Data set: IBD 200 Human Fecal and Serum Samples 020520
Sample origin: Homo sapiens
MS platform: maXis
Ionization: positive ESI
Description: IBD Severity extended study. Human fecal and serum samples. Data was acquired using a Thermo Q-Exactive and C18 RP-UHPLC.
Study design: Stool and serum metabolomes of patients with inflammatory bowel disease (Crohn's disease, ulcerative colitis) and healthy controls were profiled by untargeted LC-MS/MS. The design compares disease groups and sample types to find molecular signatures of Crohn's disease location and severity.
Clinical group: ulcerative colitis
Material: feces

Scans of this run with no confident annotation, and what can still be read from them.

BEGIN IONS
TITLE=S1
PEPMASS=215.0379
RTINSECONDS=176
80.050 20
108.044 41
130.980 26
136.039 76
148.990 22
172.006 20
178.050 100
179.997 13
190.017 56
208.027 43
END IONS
Likely calcium adduct ion: CaC8H14NOCl+.

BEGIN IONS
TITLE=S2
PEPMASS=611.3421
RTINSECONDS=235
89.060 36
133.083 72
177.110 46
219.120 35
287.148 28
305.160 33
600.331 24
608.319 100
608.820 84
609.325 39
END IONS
Best ion formula, uncertain: C33H47N4O7+. This scan alone may not settle the call.

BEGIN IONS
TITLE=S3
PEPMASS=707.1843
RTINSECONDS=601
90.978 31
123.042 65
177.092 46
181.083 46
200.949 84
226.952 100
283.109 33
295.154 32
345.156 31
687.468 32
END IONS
Best ion formula, uncertain: C30H36NaO18+. This ion alone may not settle the call.

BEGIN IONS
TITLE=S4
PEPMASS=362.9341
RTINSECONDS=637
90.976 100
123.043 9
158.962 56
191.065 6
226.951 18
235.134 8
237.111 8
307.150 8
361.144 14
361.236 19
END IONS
Likely inorganic or metal-containing ion. This scan alone may not settle the call.

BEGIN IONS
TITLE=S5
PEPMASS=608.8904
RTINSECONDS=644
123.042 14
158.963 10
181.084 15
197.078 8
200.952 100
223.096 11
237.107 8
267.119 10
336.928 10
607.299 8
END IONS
Likely inorganic or metal-containing ion. This scan alone may not settle the call.

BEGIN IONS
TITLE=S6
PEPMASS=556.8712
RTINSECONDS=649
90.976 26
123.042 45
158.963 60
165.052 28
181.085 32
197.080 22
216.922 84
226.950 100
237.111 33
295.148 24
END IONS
Likely inorganic or metal-containing ion. This scan alone may not settle the call.

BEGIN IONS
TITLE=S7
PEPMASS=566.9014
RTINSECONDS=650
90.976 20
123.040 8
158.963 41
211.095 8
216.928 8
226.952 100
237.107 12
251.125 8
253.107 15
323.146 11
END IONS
Likely inorganic or metal-containing ion. This scan alone may not settle the call.

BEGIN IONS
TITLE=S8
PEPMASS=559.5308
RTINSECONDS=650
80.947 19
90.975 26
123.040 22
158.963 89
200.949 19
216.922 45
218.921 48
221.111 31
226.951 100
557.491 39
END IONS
Likely inorganic or metal-containing ion. This scan alone may not settle the call.
